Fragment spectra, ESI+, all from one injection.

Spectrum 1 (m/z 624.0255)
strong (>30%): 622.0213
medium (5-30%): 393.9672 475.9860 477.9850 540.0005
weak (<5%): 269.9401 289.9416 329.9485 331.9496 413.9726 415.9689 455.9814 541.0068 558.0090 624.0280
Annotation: Reads as inorganic or metal-containing ion. Elutes at 15.0 min.

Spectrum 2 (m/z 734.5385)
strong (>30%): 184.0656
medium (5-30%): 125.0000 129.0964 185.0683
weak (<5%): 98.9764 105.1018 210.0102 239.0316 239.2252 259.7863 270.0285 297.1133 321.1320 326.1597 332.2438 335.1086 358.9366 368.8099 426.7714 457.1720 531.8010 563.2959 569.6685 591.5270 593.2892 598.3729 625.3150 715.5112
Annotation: Best ion formula, uncertain: C43H77NO6P+. Elutes at 11.8 min.
Annotated peaks: 125.0000: C2H6O4P+

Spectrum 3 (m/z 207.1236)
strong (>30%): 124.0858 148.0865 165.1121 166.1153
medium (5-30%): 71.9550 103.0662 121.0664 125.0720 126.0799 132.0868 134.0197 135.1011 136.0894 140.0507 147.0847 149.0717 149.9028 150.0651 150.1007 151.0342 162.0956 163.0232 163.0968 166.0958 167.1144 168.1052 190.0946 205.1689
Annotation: Best ion formula, uncertain: C10H15N4O+. Elutes at 16.2 min.
Annotated peaks: 124.0858: C6H10N3+ (loss of C4H5NO); 125.0720: C6H9N2O+ (loss of C4H6N2); 148.0865: C8H10N3+ (loss of C2H5NO); 149.0717: C8H9N2O+ (loss of C2H6N2); 150.0651: C7H8N3O+ (loss of C3H7N); 150.1007: C8H12N3+ (loss of C2H3NO); 163.0968: C8H11N4+ (loss of C2H4O); 165.1121: C8H13N4+ (loss of C2H2O); 166.0958: C8H12N3O+ (loss of C2H3N)

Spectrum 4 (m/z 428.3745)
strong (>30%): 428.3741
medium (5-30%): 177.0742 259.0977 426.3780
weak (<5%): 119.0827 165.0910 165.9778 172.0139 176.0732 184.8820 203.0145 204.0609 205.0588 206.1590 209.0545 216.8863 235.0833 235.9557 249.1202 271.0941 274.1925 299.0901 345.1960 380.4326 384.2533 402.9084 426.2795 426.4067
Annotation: Best ion formula, uncertain: C25H50NO4+. A better scan would help confirm this. Elutes at 14.3 min.

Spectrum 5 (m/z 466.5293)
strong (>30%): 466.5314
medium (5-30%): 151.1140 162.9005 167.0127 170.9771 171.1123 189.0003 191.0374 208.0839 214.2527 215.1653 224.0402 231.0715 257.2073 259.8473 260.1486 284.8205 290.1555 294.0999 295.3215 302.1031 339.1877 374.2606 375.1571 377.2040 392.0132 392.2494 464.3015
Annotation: Best ion formula, uncertain: C32H68N+. A better scan would help confirm this. Elutes at 13.5 min.

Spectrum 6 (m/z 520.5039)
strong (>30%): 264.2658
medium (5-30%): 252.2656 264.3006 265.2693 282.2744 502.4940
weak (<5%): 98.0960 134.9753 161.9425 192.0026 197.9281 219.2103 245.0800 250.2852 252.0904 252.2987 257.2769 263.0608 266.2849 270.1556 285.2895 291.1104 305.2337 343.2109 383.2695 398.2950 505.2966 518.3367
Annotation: Tentatively the lipid Cer 34:1;O2 (C34H67NO3, [M+H-H2O]+). Elutes at 13.7 min.
Annotated peaks: 219.2103: C16H27+; 252.2656: C17H34N+; 264.2658: C18H34N+; 266.2849: C18H36N+; 502.4940: C34H64NO+ (loss of H2O)

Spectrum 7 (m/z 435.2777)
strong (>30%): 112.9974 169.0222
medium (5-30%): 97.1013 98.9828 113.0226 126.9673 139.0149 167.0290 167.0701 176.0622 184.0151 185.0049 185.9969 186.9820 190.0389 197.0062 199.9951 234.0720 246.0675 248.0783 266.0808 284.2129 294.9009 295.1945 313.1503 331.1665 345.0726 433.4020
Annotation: Small ions: 169.0222 C6H5N2O4+, 97.1013 C7H13+. Elutes at 11.7 min.

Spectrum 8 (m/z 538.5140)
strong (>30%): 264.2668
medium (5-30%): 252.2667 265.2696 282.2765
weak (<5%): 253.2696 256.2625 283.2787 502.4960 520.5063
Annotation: Probably Cer 34:1;O2, C34H67NO3, as [M+H]+. A better scan would help confirm this. Elutes at 13.8 min.
Annotated peaks: 252.2667: C17H34N+; 264.2668: C18H34N+; 282.2765: C18H36NO+; 520.5063: C34H66NO2+ (loss of H2O)

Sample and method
Organism: Homo sapiens
MS platform: maXis
This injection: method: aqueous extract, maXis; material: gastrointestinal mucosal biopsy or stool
Dataset: Human dataset
Repository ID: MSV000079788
